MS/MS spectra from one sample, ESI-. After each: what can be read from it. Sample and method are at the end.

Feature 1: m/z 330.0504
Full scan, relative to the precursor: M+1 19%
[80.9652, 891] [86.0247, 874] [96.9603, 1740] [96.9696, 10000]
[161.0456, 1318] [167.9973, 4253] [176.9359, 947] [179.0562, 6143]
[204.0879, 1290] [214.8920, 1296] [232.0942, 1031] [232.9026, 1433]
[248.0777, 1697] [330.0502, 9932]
Mass differences fit C6H10O5 to 167.9973. By mass alone: 161.0456 C6H9O5-, 86.0247 C3H4NO2-. Formula candidates: C11H13N3O7P-, score 0.11. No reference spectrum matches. RT 0.7 min. CE 30.

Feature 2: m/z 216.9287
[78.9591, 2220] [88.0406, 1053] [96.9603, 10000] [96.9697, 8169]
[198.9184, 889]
Reads as inorganic or metal-containing ion. The spectrum may be mixed. RT 0.7 min. CE 30.

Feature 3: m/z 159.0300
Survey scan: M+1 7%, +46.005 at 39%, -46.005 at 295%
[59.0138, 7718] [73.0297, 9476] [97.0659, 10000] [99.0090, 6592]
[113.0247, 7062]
Composition C6H7O5-; not identified further. RT 0.4 min. CE 30.
Assigned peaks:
  59.0138 = C2H3O2-
  73.0297 = C3H5O2-
  99.0090 = C4H3O3-
  113.0247 = C5H5O3-

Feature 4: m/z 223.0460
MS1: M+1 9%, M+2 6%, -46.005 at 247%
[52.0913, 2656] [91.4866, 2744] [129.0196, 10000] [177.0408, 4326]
Composition C7H11O8-; not identified further. This scan alone may not settle the call. RT 0.4 min. CE 30.
Assigned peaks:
  129.0196 = C5H5O4-
  177.0408 = C6H9O6-

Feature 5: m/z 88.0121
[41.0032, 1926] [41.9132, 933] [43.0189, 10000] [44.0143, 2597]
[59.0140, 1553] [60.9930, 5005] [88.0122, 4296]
C3H3O3-; most likely C3H4O3 as [M-H]-. No structure assigned. The selected precursor is its M+1 isotope peak. The spectrum may be mixed. RT 0.4 min. CE 30.

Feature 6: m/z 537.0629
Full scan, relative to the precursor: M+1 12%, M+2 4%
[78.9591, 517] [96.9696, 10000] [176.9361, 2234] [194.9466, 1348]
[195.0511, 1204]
Reads as inorganic or metal-containing ion. RT 0.6 min. CE 30.

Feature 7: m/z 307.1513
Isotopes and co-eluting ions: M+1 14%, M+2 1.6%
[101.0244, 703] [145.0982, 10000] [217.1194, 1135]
Likely fructosyl-lysine, NC(CCCCNCC(=O)C(O)C(O)C(O)CO)C(=O)O (C12H24N2O7, [M-H]-). RT 0.5 min. CE 30.
Assigned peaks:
  101.0244 = C4H5O3-
  145.0982 = C6H13N2O2- (*NCCCCC(N)C(=O)O)
  217.1194 = C9H17N2O4- (*C(O)C(=O)CNCCCCC(N)C(=O)O)
Possible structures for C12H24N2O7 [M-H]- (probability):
  0.85 fructosyl-lysine, NC(CCCCNCC(=O)C(O)C(O)C(O)CO)C(=O)O
  0.15 something else

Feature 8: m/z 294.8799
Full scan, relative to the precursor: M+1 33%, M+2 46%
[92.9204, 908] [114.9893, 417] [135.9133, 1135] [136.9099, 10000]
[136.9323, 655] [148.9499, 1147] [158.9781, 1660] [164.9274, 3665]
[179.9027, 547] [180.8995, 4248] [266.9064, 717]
Reads as inorganic or metal-containing ion. RT 0.5 min. CE 30.

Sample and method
Sample origin: Lacticaseibacillus casei
Acquired on: Thermo Orbitrap Exploris 120
Preparation in this study: Cells grown overnight in MRS, treated with 1.5 mM H2O2 for 2 h at 37 C, washed, pelleted. UPLC (HSS T3 reversed phase) with Orbitrap Exploris 120, positive and negative modes, DDA.
Sample: material: bacterial cells; method: negative ion mode, reversed phase; treatment: hydrogen peroxide oxidative stress; medium: MRS; time: 2 hours; dose: 1.5 mM; genotype: evolved strain
Title: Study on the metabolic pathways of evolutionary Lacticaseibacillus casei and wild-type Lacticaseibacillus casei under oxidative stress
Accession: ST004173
